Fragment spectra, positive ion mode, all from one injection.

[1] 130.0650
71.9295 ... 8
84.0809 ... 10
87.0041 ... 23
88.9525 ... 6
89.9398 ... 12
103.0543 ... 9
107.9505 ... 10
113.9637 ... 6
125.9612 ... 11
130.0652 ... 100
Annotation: Ion formula probably C9H8N+. Retention 3.1 min.

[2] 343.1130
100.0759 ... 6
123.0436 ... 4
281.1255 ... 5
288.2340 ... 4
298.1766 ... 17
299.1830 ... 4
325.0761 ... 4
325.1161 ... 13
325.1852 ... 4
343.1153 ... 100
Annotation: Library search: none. No confident formula. Fragments with one fitting formula: 123.0436 C7H7O2+, 100.0759 C5H10NO+. Retention 3.3 min.

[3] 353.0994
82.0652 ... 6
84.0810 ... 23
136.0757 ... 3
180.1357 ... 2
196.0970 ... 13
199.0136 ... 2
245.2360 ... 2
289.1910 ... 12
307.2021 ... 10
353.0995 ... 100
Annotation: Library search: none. No confident formula. Fragments with one fitting formula: 136.0757 C8H10NO+, 84.0810 C5H10N+, 82.0652 C5H8N+. Retention 3.2 min.

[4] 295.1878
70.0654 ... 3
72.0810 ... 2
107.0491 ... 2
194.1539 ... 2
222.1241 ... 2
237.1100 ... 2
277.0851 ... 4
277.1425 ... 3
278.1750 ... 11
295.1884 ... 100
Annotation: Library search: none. No confident formula. Fragments with one fitting formula: 72.0810 C4H10N+, 70.0654 C4H8N+. Retention 2.8 min.

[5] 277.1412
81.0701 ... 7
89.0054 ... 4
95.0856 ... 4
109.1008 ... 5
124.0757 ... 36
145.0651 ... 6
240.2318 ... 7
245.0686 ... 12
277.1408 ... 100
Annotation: Ion formula probably C14H22NaO4+. This ion alone may not settle the call. Retention 3.2 min.

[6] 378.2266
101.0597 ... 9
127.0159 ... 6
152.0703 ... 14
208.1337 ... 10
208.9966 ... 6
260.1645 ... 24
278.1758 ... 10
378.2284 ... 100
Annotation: Ion formula probably C21H32NO5+. A better scan would help confirm this. Retention 3.1 min.

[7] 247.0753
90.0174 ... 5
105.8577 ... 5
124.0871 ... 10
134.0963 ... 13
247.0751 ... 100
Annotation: Ion formula probably C17H11O2+. This ion alone may not settle the call. Retention 3.2 min.

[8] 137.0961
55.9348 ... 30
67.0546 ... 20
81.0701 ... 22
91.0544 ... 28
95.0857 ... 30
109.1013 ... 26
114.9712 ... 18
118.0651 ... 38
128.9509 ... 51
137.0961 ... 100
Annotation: Composition C9H13O+; not identified further. Retention 2.9 min.

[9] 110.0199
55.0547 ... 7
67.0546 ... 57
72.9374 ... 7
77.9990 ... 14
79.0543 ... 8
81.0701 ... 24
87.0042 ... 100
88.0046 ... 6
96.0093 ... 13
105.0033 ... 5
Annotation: Probably not a sample metabolite as such: magnesium adduct ion, MgC2H4N3O+. A better scan would help confirm this. Retention 2.9 min.

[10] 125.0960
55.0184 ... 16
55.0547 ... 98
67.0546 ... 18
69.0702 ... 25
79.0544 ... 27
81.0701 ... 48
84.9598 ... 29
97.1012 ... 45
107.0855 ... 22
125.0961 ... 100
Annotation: Ion C8H13O+, likely [M+H]+ of C8H12O; structure open. Retention 3.2 min.

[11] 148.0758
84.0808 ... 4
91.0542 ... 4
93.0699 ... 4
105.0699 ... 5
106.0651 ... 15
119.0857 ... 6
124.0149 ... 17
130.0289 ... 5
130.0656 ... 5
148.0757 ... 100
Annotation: Composition C9H10NO+; not identified further. Retention 2.9 min.

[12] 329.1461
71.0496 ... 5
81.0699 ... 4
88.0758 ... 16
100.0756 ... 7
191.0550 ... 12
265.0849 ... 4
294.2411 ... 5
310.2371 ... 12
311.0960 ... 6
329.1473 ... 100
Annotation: Ion C16H22N2NaO4+, likely [M+Na]+ of C16H22N2O4; structure open. A better scan would help confirm this. Retention 3.1 min.
Candidates for C16H22N2O4 [M+Na]+, with the chance of each: 0.17 inproquone, CCCOC1=C(N2CC2)C(=O)C(OCCC)=C(N2CC2)C1=O; 0.83 not listed

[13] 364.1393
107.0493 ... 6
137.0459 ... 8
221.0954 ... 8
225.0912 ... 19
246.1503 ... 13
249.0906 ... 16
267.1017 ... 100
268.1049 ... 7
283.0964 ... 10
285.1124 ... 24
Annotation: Ion C18H22NO7+, likely [M+NH4]+ of C18H18O7; structure open. A better scan would help confirm this. Retention 3.0 min.
Candidates for C18H18O7 [M+NH4]+, with the chance of each: 0.10 Inumakilactone B, C=CC1OC(=O)C=C2C3(C)C4OC4C(O)C4(C)C(=O)OC(C43)C3OC213; 0.03 Icacenone, O=C1CC2C(CC3OC(=O)C4C3C23COC4(O)C(O)C3)c2occc21; 0.03 O=C(O)CCCC1=C(CCCC(=O)O)C(=O)c2c(O)cccc2C1=O; 0.84 not listed

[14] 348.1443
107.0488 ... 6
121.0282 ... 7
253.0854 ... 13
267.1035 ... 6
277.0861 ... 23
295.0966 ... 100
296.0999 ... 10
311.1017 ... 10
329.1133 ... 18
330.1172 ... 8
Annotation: Ion C18H22NO6+, likely [M+NH4]+ of C18H18O6; structure open. Retention 3.2 min.
Candidates for C18H18O6 [M+NH4]+, with the chance of each: 0.12 O=C(O)CCc1ccc(O)c(-c2cc(CCC(=O)O)ccc2O)c1; 0.88 not listed

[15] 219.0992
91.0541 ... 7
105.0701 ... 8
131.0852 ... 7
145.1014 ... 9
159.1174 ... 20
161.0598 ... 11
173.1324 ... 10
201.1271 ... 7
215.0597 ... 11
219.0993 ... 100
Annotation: Composition C11H16NaO3+; not identified further. This ion alone may not settle the call. Retention 2.9 min.

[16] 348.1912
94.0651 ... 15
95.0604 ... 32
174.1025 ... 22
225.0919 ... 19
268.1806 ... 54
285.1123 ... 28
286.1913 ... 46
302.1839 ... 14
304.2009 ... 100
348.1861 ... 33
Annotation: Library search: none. No confident formula. Mass differences fit CO2 to 304.2009. Fragments with one fitting formula: 174.1025 C10H12N3+, 95.0604 C5H7N2+, 94.0651 C6H8N+. Retention 3.3 min.

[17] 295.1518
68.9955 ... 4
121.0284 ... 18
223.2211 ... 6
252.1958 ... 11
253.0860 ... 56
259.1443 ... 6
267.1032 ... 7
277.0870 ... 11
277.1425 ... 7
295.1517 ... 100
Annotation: Ion formula probably C14H24NaO5+. A better scan would help confirm this. Retention 2.9 min.

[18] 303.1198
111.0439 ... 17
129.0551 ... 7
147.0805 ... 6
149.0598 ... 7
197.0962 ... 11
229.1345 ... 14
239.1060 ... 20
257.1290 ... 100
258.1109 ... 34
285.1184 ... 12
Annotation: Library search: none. No confident formula. Fragments with one fitting formula: 129.0551 C6H9O3+, 111.0439 C6H7O2+. Retention 3.3 min.

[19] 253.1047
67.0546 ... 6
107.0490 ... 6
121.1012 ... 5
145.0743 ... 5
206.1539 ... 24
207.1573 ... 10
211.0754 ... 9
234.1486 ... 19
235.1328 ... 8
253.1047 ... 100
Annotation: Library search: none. No confident formula. Fragments with one fitting formula: 121.1012 C9H13+, 67.0546 C5H7+. Retention 3.0 min.

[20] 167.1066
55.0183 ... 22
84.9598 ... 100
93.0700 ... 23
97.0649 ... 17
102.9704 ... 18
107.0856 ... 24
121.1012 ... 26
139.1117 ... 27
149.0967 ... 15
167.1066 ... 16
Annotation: Composition C10H15O2+; not identified further. Retention 3.0 min.

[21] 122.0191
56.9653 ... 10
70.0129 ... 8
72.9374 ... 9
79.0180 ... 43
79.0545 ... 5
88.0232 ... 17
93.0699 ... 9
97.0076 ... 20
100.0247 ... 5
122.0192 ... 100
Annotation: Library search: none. No confident formula. Retention 3.3 min.

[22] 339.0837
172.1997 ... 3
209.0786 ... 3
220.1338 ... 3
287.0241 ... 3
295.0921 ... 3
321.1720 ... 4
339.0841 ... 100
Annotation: Ion formula probably C17H16NaO6+. A better scan would help confirm this. Retention 3.2 min.

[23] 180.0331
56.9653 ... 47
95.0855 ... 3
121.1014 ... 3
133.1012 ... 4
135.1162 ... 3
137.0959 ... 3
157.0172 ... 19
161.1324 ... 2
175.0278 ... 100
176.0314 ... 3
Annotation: Probably not a sample metabolite as such: calcium adduct ion, CaC7H10NO2+. Retention 3.2 min.

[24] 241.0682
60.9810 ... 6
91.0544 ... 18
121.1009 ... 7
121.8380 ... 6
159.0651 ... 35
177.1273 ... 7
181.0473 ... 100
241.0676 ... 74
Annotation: Likely triacetin, CC(=O)OCC(COC(C)=O)OC(C)=O (C9H14O6, [M+Na]+). Likely class: Glycerolipids. Retention 2.9 min.
Candidates for C9H14O6 [M+Na]+, with the chance of each: 0.88 triacetin, CC(=O)OCC(COC(C)=O)OC(C)=O; 0.12 not listed

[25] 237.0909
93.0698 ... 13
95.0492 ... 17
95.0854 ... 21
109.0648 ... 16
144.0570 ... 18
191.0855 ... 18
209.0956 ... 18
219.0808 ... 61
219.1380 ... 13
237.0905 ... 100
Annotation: Composition C16H13O2+; not identified further. A better scan would help confirm this. Retention 3.2 min.

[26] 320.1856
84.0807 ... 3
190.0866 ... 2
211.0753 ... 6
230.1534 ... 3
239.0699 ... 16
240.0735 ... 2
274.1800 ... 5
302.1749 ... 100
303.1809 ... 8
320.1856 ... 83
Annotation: Ion C18H26NO4+, likely [M+H]+ of C18H25NO4; structure open. Retention 3.3 min.

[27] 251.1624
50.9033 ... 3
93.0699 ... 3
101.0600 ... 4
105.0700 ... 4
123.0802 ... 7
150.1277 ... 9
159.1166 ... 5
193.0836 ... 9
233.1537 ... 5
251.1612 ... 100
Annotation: Ion formula probably C13H24NaO3+. A better scan would help confirm this. Retention 2.8 min.
Candidates for C13H24O3 [M+Na]+, with the chance of each: 0.21 menthyl lactate, CC1CCC(C(C)C)C(OC(=O)C(C)O)C1; 0.79 not listed

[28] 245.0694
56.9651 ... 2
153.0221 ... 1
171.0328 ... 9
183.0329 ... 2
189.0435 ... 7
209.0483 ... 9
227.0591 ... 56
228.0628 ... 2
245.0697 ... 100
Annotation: Reads as metal adduct ion. Retention 3.2 min.

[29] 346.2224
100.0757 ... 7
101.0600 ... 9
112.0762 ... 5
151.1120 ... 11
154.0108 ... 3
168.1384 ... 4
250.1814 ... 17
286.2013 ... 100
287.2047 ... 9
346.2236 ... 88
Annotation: Ion C17H32NO6+, likely [M+H]+ of C17H31NO6; structure open. Retention 3.0 min.

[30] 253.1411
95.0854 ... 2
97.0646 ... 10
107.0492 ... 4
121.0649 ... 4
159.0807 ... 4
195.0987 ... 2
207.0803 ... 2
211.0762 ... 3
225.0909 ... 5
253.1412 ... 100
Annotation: Ion formula probably C12H22NaO4+. The call may need more than this one scan. Retention 3.3 min.

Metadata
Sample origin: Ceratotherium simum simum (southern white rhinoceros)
Instrument: Q Exactive
Method: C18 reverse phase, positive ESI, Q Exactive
Sex: female
Material: feces
Setting: zoo
Extract: methanol-water (1:1)
Latitude and longitude as deposited: 32.88 N, 117.23 W
Health: healthy
Title: SD Zoo - Rhino fecal samples 2019
